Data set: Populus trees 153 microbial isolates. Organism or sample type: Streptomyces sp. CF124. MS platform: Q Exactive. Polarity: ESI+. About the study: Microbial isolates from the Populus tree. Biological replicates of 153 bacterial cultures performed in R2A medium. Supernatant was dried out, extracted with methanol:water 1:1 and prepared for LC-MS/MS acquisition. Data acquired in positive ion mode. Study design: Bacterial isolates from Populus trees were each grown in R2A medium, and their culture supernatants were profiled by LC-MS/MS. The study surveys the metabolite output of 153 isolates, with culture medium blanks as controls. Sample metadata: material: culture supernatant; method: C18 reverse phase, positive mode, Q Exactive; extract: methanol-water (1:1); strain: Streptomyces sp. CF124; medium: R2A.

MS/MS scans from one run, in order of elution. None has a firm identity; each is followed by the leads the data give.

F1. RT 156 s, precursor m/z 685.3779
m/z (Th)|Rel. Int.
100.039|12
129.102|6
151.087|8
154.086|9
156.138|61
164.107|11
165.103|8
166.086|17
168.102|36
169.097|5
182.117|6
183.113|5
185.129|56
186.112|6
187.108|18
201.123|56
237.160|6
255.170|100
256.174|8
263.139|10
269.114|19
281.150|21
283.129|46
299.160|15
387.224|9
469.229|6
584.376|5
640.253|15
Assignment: Fragments with one fitting formula: 169.097 C8H13N2O2+, 166.086 C9H12NO2+, 165.103 C9H13N2O+, 164.107 C10H14NO+, 156.138 C9H18NO+, 154.086 C8H12NO2+, 151.087 C8H11N2O+, 129.102 C6H13N2O+, 100.039 C4H6NO2+.

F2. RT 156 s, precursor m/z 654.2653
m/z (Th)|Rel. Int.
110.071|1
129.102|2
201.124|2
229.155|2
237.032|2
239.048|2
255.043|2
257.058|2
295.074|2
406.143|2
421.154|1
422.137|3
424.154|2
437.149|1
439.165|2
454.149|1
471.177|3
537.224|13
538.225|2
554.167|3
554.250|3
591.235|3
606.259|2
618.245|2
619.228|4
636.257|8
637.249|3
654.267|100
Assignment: Losses from the precursor: H2O + NH3 to 619.228, 2 H2O to 618.245. Fragments with one fitting formula: 129.102 C6H13N2O+, 110.071 C5H8N3+.

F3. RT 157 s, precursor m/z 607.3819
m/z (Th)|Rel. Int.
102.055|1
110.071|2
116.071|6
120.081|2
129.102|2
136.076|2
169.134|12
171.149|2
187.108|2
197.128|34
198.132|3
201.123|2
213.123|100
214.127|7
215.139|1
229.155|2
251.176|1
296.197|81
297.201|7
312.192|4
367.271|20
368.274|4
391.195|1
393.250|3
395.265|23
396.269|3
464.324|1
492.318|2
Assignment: [M+H]+ of C30H50N6O7; a weak lead is CC(C)C(NC(=O)C1CCCN1)C(=O)NC(C(=O)NC(C(=O)N1CCCC1C(=O)N1CCCC1C(=O)O)C(C)C)C(C)C or something close to it. Class: Polypeptides. Estimated probability 0.65.
Assigned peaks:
395.265: C20H35N4O4+
367.271: C19H35N4O3+
296.197: C15H26N3O3+
213.123: C10H17N2O3+
197.128: C10H17N2O2+
169.134: C9H17N2O+
116.071: C5H10NO2+
Structure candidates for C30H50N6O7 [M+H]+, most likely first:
0.65 CC(C)C(NC(=O)C1CCCN1)C(=O)NC(C(=O)NC(C(=O)N1CCCC1C(=O)N1CCCC1C(=O)O)C(C)C)C(C)C
0.04 CC(C)C(N)C(=O)N1CCCC1C(=O)NC(C(=O)NC(C(=O)N1CCCC1C(=O)N1CCCC1C(=O)O)C(C)C)C(C)C (in silico)
0.31 none of these

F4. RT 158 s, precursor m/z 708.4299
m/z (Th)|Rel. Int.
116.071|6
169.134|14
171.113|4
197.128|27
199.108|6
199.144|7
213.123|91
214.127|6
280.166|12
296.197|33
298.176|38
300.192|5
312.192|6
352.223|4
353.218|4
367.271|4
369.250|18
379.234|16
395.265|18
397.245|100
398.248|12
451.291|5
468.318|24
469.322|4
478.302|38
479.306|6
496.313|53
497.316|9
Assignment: Likely CC(C)C(NC(=O)C(NC(=O)C1CCCN1C(=O)C(N)C(C)O)C(C)C)C(=O)NC(C(=O)N1CCCC1C(=O)N1CCCC1C(=O)O)C(C)C or a close isomer (C34H57N7O9, [M+H]+). Class: Polypeptides. Estimated probability 0.80.
Assigned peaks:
496.313: C24H42N5O6+
367.271: C19H35N4O3+
312.192: C15H26N3O4+
300.192: C14H26N3O4+
298.176: C14H24N3O4+
296.197: C15H26N3O3+
280.166: C14H22N3O3+
213.123: C10H17N2O3+
199.144: C10H19N2O2+
199.108: C9H15N2O3+
197.128: C10H17N2O2+
169.134: C9H17N2O+
116.071: C5H10NO2+
Structure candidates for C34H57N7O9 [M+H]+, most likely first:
0.80 CC(C)C(NC(=O)C(NC(=O)C1CCCN1C(=O)C(N)C(C)O)C(C)C)C(=O)NC(C(=O)N1CCCC1C(=O)N1CCCC1C(=O)O)C(C)C
0.20 none of these

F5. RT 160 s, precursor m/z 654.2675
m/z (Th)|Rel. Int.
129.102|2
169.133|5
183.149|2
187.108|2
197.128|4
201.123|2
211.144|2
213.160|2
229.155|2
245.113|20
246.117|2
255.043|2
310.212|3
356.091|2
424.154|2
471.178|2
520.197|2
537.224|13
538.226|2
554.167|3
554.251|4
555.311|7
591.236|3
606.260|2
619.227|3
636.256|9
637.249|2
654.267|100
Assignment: Losses from the precursor: H2O to 636.256. Fragments with one fitting formula: 169.133 C9H17N2O+, 129.102 C6H13N2O+.

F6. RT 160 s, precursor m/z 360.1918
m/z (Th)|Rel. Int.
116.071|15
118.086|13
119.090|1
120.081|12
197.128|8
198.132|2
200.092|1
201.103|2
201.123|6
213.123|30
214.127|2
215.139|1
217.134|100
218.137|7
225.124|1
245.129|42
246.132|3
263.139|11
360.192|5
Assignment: [M+H]+ of C19H25N3O4; a weak lead is Pro-Phe-Pro, O=C(NC(Cc1ccccc1)C(=O)N1CCCC1C(=O)O)C1CCCN1 or something close to it. Class: Polypeptides. Estimated probability 0.51.
Assigned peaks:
360.192: C19H26N3O4+ precursor
263.139: C14H19N2O3+ (C5H7NO lost)
245.129: C14H17N2O2+
217.134: C13H17N2O+
213.123: C10H17N2O3+
201.123: C9H17N2O3+
197.128: C10H17N2O2+
120.081: C8H10N+
118.086: C5H12NO2+
116.071: C5H10NO2+
Structure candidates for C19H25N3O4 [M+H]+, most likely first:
0.28 Pro-Phe-Pro, O=C(NC(Cc1ccccc1)C(=O)N1CCCC1C(=O)O)C1CCCN1
0.22 Phe-Pro-Pro, NC(Cc1ccccc1)C(=O)N1CCCC1C(=O)N1CCCC1C(=O)O
0.50 none of these

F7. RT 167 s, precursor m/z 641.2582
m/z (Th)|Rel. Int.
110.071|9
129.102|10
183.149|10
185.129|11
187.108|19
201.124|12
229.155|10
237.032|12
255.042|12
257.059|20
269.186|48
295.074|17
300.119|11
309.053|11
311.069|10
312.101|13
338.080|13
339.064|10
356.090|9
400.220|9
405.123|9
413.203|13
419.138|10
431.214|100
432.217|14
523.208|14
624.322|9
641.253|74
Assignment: Fragments with one fitting formula: 129.102 C6H13N2O+, 110.071 C5H8N3+.

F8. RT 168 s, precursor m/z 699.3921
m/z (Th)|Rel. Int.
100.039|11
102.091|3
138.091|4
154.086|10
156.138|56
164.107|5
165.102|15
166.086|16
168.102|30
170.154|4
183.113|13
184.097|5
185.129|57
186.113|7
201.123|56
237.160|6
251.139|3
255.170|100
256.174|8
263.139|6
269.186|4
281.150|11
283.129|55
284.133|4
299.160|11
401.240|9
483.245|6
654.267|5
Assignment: Fragments with one fitting formula: 165.102 C9H13N2O+, 164.107 C10H14NO+, 156.138 C9H18NO+, 154.086 C8H12NO2+, 100.039 C4H6NO2+. Tentative formulas, best first: C32H55N6O11+ (score 0.14, explains 97%).

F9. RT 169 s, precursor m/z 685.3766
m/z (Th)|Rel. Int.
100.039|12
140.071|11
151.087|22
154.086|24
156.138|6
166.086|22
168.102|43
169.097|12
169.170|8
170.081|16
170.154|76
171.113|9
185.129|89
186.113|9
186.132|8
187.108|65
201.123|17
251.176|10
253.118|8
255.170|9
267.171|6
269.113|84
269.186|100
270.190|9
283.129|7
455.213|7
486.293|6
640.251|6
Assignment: Best ion formula, uncertain: C29H54N6NaO11+. This ion alone may not settle the call. Estimated probability 0.53.
Assigned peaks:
455.213: C20H31N4O8+
269.186: C14H25N2O3+
269.113: C12H17N2O5+
255.170: C13H23N2O3+
251.176: C14H23N2O2+
201.123: C9H17N2O3+
187.108: C8H15N2O3+
186.113: C9H16NO3+
185.129: C9H17N2O2+
171.113: C8H15N2O2+
170.154: C10H20NO+
170.081: C8H12NO3+
169.170: C10H21N2+
169.097: C8H13N2O2+
168.102: C9H14NO2+
166.086: C9H12NO2+
156.138: C9H18NO+
154.086: C8H12NO2+
151.087: C8H11N2O+
140.071: C7H10NO2+
100.039: C4H6NO2+

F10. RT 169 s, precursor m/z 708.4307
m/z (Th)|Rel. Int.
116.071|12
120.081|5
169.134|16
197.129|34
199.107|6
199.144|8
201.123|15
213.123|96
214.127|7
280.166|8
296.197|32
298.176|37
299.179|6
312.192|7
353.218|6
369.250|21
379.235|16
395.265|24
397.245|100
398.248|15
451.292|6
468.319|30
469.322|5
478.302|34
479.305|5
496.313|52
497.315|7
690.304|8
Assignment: Likely CC(C)C(NC(=O)C(NC(=O)C1CCCN1C(=O)C(N)C(C)O)C(C)C)C(=O)NC(C(=O)N1CCCC1C(=O)N1CCCC1C(=O)O)C(C)C or a close isomer (C34H57N7O9, [M+H]+). Class: Polypeptides. Estimated probability 0.79.
Assigned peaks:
496.313: C24H42N5O6+
468.319: C23H42N5O5+
397.245: C19H33N4O5+
379.235: C19H31N4O4+
369.250: C18H33N4O4+
296.197: C15H26N3O3+
280.166: C14H22N3O3+
213.123: C10H17N2O3+
201.123: C9H17N2O3+
199.144: C10H19N2O2+
199.107: C9H15N2O3+
197.129: C10H17N2O2+
169.134: C9H17N2O+
120.081: C8H10N+
116.071: C5H10NO2+
Structure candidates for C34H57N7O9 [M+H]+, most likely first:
0.79 CC(C)C(NC(=O)C(NC(=O)C1CCCN1C(=O)C(N)C(C)O)C(C)C)C(=O)NC(C(=O)N1CCCC1C(=O)N1CCCC1C(=O)O)C(C)C
0.21 none of these

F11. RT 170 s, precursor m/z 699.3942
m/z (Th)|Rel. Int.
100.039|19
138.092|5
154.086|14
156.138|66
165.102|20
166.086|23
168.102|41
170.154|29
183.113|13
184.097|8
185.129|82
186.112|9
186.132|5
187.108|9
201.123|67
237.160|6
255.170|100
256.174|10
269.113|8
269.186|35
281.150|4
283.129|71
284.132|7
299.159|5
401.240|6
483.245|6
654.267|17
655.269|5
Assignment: Fragments with one fitting formula: 170.154 C10H20NO+, 166.086 C9H12NO2+, 165.102 C9H13N2O+, 156.138 C9H18NO+, 154.086 C8H12NO2+, 100.039 C4H6NO2+.

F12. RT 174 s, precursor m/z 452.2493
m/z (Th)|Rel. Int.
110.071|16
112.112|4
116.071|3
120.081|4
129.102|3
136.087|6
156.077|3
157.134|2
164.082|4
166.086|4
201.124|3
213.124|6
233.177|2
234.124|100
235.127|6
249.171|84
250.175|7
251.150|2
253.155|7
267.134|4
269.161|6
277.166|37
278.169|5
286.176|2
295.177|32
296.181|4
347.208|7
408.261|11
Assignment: Best ion formula, uncertain: C21H34N5O6+. Estimated probability 0.60.
Assigned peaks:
408.261: C20H34N5O4+ (CO2 lost)
347.208: C18H27N4O3+
295.177: C14H23N4O3+
277.166: C14H21N4O2+
269.161: C12H21N4O3+
267.134: C13H19N2O4+
253.155: C13H21N2O3+
249.171: C13H21N4O+
234.124: C12H16N3O2+
213.124: C10H17N2O3+
166.086: C9H12NO2+
164.082: C8H10N3O+
136.087: C7H10N3+
120.081: C8H10N+
112.112: C7H14N+
110.071: C5H8N3+

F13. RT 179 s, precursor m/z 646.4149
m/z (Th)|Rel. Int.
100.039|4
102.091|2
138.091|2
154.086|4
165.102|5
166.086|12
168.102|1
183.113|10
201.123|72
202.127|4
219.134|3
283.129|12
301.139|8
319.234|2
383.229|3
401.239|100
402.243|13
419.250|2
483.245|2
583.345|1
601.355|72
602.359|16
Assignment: C29H56N7O9+; most likely C29H55N7O9 as [M+H]+. No structure assigned. Estimated probability 0.72.
Assigned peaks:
601.355: C27H49N6O9+ (C2H7N lost)
401.239: C18H33N4O6+
301.139: C13H21N2O6+
283.129: C13H19N2O5+
201.123: C9H17N2O3+
183.113: C9H15N2O2+
166.086: C9H12NO2+
165.102: C9H13N2O+

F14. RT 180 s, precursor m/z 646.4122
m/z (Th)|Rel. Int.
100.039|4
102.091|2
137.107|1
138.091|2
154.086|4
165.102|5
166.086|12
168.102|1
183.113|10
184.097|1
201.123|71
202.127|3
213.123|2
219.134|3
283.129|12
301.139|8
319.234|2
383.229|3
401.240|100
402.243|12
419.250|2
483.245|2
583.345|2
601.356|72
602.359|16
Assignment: C29H56N7O9+; most likely C29H55N7O9 as [M+H]+. No structure assigned. Estimated probability 0.72.
Assigned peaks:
601.356: C27H49N6O9+ (C2H7N lost)
401.240: C18H33N4O6+
301.139: C13H21N2O6+
283.129: C13H19N2O5+
201.123: C9H17N2O3+
183.113: C9H15N2O2+
166.086: C9H12NO2+
165.102: C9H13N2O+
100.039: C4H6NO2+

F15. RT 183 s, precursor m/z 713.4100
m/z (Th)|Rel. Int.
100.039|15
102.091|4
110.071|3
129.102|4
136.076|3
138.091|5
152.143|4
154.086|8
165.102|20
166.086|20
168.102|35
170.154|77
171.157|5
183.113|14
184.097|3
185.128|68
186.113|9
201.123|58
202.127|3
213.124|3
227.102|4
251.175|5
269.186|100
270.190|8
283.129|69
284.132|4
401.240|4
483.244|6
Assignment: Fragments with one fitting formula: 170.154 C10H20NO+, 165.102 C9H13N2O+, 154.086 C8H12NO2+, 138.091 C8H12NO+, 100.039 C4H6NO2+.

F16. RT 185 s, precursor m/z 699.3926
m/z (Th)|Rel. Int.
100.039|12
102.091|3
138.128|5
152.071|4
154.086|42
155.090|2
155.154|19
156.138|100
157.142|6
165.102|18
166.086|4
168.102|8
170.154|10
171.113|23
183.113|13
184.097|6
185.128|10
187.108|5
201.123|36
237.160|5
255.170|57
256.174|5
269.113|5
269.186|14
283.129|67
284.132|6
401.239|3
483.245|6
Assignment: Fragments with one fitting formula: 171.113 C8H15N2O2+, 170.154 C10H20NO+, 165.102 C9H13N2O+, 156.138 C9H18NO+, 155.154 C9H19N2+, 154.086 C8H12NO2+, 100.039 C4H6NO2+.

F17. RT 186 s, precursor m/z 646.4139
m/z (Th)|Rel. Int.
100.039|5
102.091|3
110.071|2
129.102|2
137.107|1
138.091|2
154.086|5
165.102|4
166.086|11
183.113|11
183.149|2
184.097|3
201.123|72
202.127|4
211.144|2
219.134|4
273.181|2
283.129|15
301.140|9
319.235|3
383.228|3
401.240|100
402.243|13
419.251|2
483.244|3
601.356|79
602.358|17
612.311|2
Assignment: C29H56N7O9+; most likely C29H55N7O9 as [M+H]+. No structure assigned. Estimated probability 0.72.
Assigned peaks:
601.356: C27H49N6O9+ (C2H7N lost)
401.240: C18H33N4O6+
283.129: C13H19N2O5+
219.134: C9H19N2O4+
201.123: C9H17N2O3+
183.113: C9H15N2O2+
166.086: C9H12NO2+
165.102: C9H13N2O+
154.086: C8H12NO2+
100.039: C4H6NO2+

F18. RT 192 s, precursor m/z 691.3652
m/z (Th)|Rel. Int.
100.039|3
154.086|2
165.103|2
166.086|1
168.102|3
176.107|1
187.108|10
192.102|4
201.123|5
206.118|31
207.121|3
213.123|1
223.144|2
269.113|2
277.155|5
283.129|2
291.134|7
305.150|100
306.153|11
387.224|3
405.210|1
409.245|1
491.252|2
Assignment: Best ion formula, uncertain: C33H51N6O10+. Estimated probability 0.51.
Assigned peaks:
305.150: C16H21N2O4+
291.134: C15H19N2O4+
277.155: C15H21N2O3+
206.118: C12H16NO2+
201.123: C9H17N2O3+
192.102: C11H14NO2+
187.108: C8H15N2O3+

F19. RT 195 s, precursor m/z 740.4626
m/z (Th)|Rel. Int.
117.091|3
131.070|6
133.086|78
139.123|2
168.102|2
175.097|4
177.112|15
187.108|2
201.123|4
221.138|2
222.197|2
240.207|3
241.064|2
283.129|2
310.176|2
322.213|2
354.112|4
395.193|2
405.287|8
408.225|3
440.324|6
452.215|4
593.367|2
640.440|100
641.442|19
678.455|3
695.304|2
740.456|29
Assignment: Best ion formula, uncertain: C32H70NO17+. A better scan would help confirm this.
